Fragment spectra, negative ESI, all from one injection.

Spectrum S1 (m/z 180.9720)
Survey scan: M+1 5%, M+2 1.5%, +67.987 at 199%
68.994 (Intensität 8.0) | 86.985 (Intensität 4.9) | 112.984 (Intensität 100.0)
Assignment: Likely inorganic or metal-containing ion. It comes off at 9.6 min. Energy setting: 40.

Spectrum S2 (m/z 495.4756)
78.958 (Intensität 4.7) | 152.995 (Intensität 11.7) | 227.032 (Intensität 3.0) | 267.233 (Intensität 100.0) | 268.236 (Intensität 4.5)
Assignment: Candidate ion formulas, none certain: C32H63O3- 0.71. The first would be C32H64O3 as [M-H]-. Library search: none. The spectrum may be mixed. It comes off at 9.6 min. Energy setting: 40.

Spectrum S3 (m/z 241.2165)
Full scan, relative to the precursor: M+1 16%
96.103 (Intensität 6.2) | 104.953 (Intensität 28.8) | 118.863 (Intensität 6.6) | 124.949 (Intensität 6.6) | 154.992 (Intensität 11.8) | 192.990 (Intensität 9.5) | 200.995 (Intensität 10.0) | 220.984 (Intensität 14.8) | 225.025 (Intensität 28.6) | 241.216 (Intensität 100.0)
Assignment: Best ion formula, uncertain: C15H29O2-. This scan alone may not settle the call. It comes off at 9.6 min. Energy setting: 40.

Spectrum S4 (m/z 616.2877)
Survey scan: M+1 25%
78.958 (Intensität 65.3) [O3P-] | 131.965 (Intensität 12.3) | 152.994 (Intensität 81.5) | 267.231 (Intensität 65.6) | 271.011 (Intensität 14.3) | 282.251 (Intensität 11.9) | 416.929 (Intensität 12.2) | 551.854 (Intensität 11.8) | 616.286 (Intensität 100.0) [C27H48NNaO11P- (precursor)]
Assignment: C27H48NNaO11P-; most likely C27H50NO11P as [M+Na-2H]-. No structure assigned. This ion alone may not settle the call. It comes off at 9.6 min. Energy setting: 40.

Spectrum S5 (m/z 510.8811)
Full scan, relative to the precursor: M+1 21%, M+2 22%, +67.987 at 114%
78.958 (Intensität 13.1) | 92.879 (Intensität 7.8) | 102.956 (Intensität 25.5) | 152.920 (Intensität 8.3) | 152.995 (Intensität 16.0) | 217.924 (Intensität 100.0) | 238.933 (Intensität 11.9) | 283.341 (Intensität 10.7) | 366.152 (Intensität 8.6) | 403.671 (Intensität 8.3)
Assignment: Likely inorganic or metal-containing ion. It comes off at 9.7 min. Energy setting: 40.

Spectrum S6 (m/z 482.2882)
78.958 (Intensität 100.0) [O3P-] | 144.034 (Intensität 6.4) | 152.995 (Intensität 45.3) [C3H6O5P-] | 171.005 (Intensität 25.0) [C3H8O6P-] | 218.096 (Intensität 46.5) | 218.123 (Intensität 25.8) | 253.217 (Intensität 32.3) [C16H29O2-] | 254.220 (Intensität 89.8) | 255.232 (Intensität 27.2) [C16H31O2-]
Assignment: Best ion formula, uncertain: C22H45NO8P-. This ion alone may not settle the call. The spectrum may be mixed. It comes off at 9.7 min. Energy setting: 40.

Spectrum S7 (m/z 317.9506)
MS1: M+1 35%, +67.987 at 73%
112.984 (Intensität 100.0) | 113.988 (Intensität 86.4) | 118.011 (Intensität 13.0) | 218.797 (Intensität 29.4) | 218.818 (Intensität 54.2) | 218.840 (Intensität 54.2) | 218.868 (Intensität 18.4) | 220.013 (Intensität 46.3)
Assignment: Likely inorganic or metal-containing ion. It comes off at 9.5 min. Energy setting: 40.

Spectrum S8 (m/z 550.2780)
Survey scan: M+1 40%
78.958 (Intensität 46.0) [O3P-] | 92.914 (Intensität 6.5) | 152.995 (Intensität 100.0) [C3H6O5P-] | 218.274 (Intensität 13.1) | 267.234 (Intensität 9.4) [C17H31O2-] | 347.400 (Intensität 6.3) | 421.238 (Intensität 27.4) | 536.114 (Intensität 7.6)
Assignment: Tentatively CCCCCCCC=CCCCCCCCC(=O)OCC(O)COP(=O)(O)OCC(NC(C)=O)C(=O)O or a related isomer (C25H46NO10P, [M-H]-). It comes off at 9.6 min. Energy setting: 40.
Ranked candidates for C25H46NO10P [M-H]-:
- 0.39 CCCCCCCC=CCCCCCCCC(=O)OCC(O)COP(=O)(O)OCC(NC(C)=O)C(=O)O
- 0.61 none of these

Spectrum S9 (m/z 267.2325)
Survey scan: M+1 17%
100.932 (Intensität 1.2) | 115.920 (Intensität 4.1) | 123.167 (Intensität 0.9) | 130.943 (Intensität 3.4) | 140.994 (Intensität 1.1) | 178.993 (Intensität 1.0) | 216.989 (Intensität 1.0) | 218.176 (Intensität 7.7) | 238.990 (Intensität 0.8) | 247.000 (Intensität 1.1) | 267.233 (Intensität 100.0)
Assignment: Best ion formula, uncertain: C17H31O2-. May be an in-source fragment. It comes off at 9.7 min. Energy setting: 40.

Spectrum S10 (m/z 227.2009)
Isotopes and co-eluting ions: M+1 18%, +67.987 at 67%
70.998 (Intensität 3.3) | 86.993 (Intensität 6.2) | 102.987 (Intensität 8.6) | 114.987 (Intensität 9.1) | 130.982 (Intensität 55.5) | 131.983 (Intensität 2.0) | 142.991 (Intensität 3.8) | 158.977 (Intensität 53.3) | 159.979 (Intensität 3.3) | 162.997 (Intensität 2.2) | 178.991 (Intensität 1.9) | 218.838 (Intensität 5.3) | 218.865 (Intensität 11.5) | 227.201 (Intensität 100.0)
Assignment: The ion is C14H27O2-. May be an in-source fragment. Some main peaks are unassigned, so the spectrum may be mixed. It comes off at 9.6 min. Energy setting: 40.

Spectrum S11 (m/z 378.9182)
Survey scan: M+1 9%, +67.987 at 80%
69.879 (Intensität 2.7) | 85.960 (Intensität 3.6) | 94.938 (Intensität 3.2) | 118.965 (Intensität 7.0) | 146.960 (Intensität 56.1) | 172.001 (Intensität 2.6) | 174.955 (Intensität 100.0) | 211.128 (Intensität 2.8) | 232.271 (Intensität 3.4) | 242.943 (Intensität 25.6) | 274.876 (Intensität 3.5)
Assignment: Likely inorganic or metal-containing ion. It comes off at 9.6 min. Energy setting: 40.

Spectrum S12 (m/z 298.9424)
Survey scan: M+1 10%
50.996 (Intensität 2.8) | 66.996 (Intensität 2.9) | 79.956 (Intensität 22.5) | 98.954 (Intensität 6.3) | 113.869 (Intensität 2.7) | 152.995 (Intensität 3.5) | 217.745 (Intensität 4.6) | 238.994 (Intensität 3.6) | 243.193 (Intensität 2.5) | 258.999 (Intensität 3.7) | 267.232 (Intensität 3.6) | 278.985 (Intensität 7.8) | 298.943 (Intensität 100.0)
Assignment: Likely inorganic or metal-containing ion. It comes off at 9.7 min. Energy setting: 40.

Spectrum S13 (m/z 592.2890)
65.061 (Intensität 7.0) | 78.958 (Intensität 35.6) [O3P-] | 152.995 (Intensität 100.0) [C3H6O5P-] | 267.233 (Intensität 37.2) [C17H31O2-] | 279.233 (Intensität 10.2) [C18H31O2-] | 345.937 (Intensität 6.9) | 381.734 (Intensität 6.3)
Assignment: C27H47NO11P-; most likely C27H48NO11P as [M-H]-. No structure assigned. It comes off at 9.5 min. Energy setting: 40.

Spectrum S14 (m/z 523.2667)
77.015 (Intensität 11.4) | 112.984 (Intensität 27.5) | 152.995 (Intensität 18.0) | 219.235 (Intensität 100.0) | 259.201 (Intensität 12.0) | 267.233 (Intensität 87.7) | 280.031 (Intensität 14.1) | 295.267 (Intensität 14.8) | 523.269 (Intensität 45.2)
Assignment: The ion is C24H44O10P-. This scan alone may not settle the call. It comes off at 9.7 min. Energy setting: 40.

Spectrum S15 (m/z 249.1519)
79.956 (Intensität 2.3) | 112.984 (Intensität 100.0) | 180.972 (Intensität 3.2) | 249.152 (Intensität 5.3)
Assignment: The ion is C12H25O3S-. Some main peaks are unassigned, so the spectrum may be mixed. It comes off at 9.5 min. Energy setting: 40.

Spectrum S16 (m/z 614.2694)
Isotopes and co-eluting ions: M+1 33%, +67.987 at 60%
78.958 (Intensität 22.6) [O3P-] | 140.010 (Intensität 3.8) | 152.994 (Intensität 8.0) | 176.196 (Intensität 3.8) | 178.947 (Intensität 3.8) | 196.037 (Intensität 21.4) | 281.248 (Intensität 100.0) [C18H33O2-] | 298.731 (Intensität 3.9) | 478.293 (Intensität 64.3) | 546.271 (Intensität 22.0)
Assignment: Best ion formula, uncertain: C27H46NNaO11P-. This ion alone may not settle the call. It comes off at 9.6 min. Energy setting: 40.

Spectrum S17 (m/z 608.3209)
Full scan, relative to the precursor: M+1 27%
78.958 (Intensität 40.6) [O3P-] | 152.994 (Intensität 100.0) [C3H6O5P-] | 169.091 (Intensität 8.0) | 218.995 (Intensität 29.3) | 219.022 (Intensität 47.6) | 267.232 (Intensität 34.7) [C17H31O2-] | 290.061 (Intensität 8.0) | 304.709 (Intensität 8.9) | 414.790 (Intensität 8.6) | 464.276 (Intensität 15.2) [C22H43NO7P-] | 483.077 (Intensität 9.2) | 576.296 (Intensität 39.0) [C27H47NO10P- (CH4O lost)]
Assignment: Best ion formula, uncertain: C28H51NO11P-. It comes off at 9.7 min. Energy setting: 40.

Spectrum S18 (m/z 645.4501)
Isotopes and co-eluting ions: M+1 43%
72.954 (Intensität 4.7) | 74.987 (Intensität 3.7) | 76.926 (Intensität 4.9) | 78.958 (Intensität 13.6) [O3P-] | 110.985 (Intensität 7.8) [CH4O4P-] | 120.136 (Intensität 3.9) | 174.955 (Intensität 4.4) | 227.201 (Intensität 56.5) [C14H27O2-] | 267.233 (Intensität 100.0) [C17H31O2-] | 268.237 (Intensität 6.4) | 389.137 (Intensität 4.0) | 407.388 (Intensität 3.8) | 487.572 (Intensität 4.5) | 645.450 (Intensität 22.9) [C35H66O8P- (precursor)]
Assignment: C35H66O8P-; most likely C35H67O8P as [M-H]-. No structure assigned. It comes off at 9.6 min. Energy setting: 40.
Ranked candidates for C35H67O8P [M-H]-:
- 0.26 CCCCCCCC=CCCCCCCCC(=O)OC(COC(=O)CCCCCCCCCCCCC)COP(=O)(O)OC
- 0.74 none of these

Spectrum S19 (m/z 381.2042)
69.907 (Intensität 9.0) | 78.958 (Intensität 49.2) [O3P-] | 107.023 (Intensität 9.0) | 127.850 (Intensität 9.1) | 152.994 (Intensität 83.1) [C3H6O5P-] | 204.095 (Intensität 8.8) | 217.934 (Intensität 12.0) | 217.959 (Intensität 100.0) | 381.205 (Intensität 28.0) [C17H34O7P- (precursor)]
Assignment: Best ion formula, uncertain: C17H34O7P-. The spectrum may be mixed. It comes off at 9.7 min. Energy setting: 40.

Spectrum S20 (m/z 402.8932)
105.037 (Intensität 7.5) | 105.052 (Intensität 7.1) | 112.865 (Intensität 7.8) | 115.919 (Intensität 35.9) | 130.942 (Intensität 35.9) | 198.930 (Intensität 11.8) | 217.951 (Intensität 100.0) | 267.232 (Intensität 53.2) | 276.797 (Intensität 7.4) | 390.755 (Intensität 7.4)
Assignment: Likely inorganic or metal-containing ion. The spectrum may be mixed. It comes off at 9.7 min. Energy setting: 40.

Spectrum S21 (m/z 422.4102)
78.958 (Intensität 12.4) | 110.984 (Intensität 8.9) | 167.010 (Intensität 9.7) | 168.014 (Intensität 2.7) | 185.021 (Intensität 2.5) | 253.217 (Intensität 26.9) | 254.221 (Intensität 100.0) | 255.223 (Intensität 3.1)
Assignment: Best ion formula, uncertain: C28H53O2-. What was isolated is the M+1 isotope of that ion. The spectrum may be mixed. It comes off at 9.5 min. Energy setting: 40.

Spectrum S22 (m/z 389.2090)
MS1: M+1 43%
152.995 (Intensität 16.0) [C3H6O5P-] | 253.217 (Intensität 100.0) [C16H29O2-] | 253.245 (Intensität 8.2) | 328.984 (Intensität 5.5) | 389.211 (Intensität 17.2) [C19H34O6P- (precursor)]
Assignment: Best ion formula, uncertain: C19H34O6P-. It comes off at 9.6 min. Energy setting: 40.
Ranked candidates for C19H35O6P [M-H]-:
- 0.26 CCCCCCC=CCCCCCCCC(=O)OCC1COP(=O)(O)O1
- 0.74 none of these

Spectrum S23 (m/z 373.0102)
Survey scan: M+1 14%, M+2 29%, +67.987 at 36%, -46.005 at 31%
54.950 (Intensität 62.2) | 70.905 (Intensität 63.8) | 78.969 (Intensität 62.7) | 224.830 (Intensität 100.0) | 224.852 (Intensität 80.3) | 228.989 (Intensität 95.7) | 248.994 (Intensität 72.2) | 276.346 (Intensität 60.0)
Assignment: Likely inorganic or metal-containing ion. It comes off at 9.6 min. Energy setting: 40.

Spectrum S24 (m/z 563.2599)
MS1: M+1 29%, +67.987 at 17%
78.958 (Intensität 9.6) [O3P-] | 112.984 (Intensität 2.5) | 152.995 (Intensität 15.2) | 217.871 (Intensität 4.9) | 217.908 (Intensität 7.1) | 218.814 (Intensität 2.8) | 218.835 (Intensität 5.1) | 218.855 (Intensität 3.4) | 227.033 (Intensität 2.3) | 267.233 (Intensität 100.0) [C17H31O2-] | 268.237 (Intensität 4.4) | 290.949 (Intensität 3.6) | 495.272 (Intensität 61.6) | 563.268 (Intensität 2.8)
Assignment: Probably LPG 17:1, C23H45O9P, as [M-H+HCOONa]-. This ion alone may not settle the call. It comes off at 9.6 min. Energy setting: 40.

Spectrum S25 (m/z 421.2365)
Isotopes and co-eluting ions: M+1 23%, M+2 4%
78.958 (Intensität 10.3) [O3P-] | 110.984 (Intensität 8.2) [CH4O4P-] | 167.010 (Intensität 10.0) [C4H8O5P-] | 185.021 (Intensität 2.4) | 253.217 (Intensität 100.0) [C16H29O2-] | 421.236 (Intensität 27.6) [C20H38O7P- (precursor)]
Assignment: C20H38O7P-; most likely C20H39O7P as [M-H]-. No structure assigned. This scan alone may not settle the call. It comes off at 9.6 min. Energy setting: 40.
Ranked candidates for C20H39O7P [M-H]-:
- 0.16 CCCCCCC=CCCCCCCCC(=O)OCC(O)COP(=O)(O)OC (in silico)
- 0.03 CCCCCCC=CCCCCCCCC(=O)OC(CO)COP(=O)(O)OC (in silico)
- 0.81 none of these

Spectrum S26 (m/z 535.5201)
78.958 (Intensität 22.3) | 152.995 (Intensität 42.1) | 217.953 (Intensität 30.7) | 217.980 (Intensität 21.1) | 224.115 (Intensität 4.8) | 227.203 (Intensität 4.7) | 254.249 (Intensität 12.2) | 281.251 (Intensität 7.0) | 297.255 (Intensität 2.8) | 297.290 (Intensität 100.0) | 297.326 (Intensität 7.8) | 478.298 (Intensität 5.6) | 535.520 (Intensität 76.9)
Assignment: C34H67N2O2-; most likely C34H68N2O2 as [M-H]-. No structure assigned. The spectrum may be mixed. It comes off at 9.6 min. Energy setting: 40.

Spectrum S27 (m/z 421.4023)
78.958 (Intensität 9.2) | 110.984 (Intensität 8.2) | 167.010 (Intensität 10.0) | 185.021 (Intensität 2.3) | 253.217 (Intensität 100.0) [C16H29O2-] | 254.220 (Intensität 4.4)
Assignment: C28H53O2-; most likely C28H54O2 as [M-H]-. No structure assigned. This scan alone may not settle the call. The spectrum may be mixed. It comes off at 9.5 min. Energy setting: 40.
Ranked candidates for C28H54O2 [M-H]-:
- 0.26 dodecyl hexadec-11-enoate, CCCCC=CCCCCCCCCCC(=O)OCCCCCCCCCCCC
- 0.74 none of these

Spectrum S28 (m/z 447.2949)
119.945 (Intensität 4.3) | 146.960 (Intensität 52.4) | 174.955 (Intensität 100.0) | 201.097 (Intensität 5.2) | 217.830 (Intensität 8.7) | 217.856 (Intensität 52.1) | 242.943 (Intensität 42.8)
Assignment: The ion is C23H43O8-. This scan alone may not settle the call. Some main peaks are unassigned, so the spectrum may be mixed. The spectrum may be mixed. It comes off at 9.7 min. Energy setting: 40.

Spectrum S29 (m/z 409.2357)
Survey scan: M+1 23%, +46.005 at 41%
78.958 (Intensität 4.1) [O3P-] | 110.984 (Intensität 3.4) | 152.994 (Intensität 2.1) | 185.020 (Intensität 2.4) | 218.036 (Intensität 2.2) | 218.061 (Intensität 11.8) | 241.187 (Intensität 2.2) | 241.217 (Intensität 100.0) [C15H29O2-] | 242.220 (Intensität 3.7) | 409.234 (Intensität 12.7) [C19H38O7P- (precursor)]
Assignment: C19H38O7P-; most likely C19H39O7P as [M-H]-. No structure assigned. It comes off at 9.6 min. Energy setting: 40.
Ranked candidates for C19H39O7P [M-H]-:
- 0.12 CCCCCCCCCCCCCCC(=O)OCC(O)COP(=O)(O)OC (in silico)
- 0.05 CCC(C)CCCCCCCCCCC(=O)OCC(O)COP(=O)(O)OC (in silico)
- 0.83 none of these

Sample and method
Organism or sample type: Edwardsiella tarda
MS platform: Agilent 6470A
This injection: strain: ATCC 15947; time: 5 h; treatment: exogenous L-arginine; medium: M9 minimal medium; material: Bacterial cells; chromatography: Normal phase; Agilent ZORBAX Eclipse Plus C18 (100 x 2.1 mm, 3.5 µm)
Dataset: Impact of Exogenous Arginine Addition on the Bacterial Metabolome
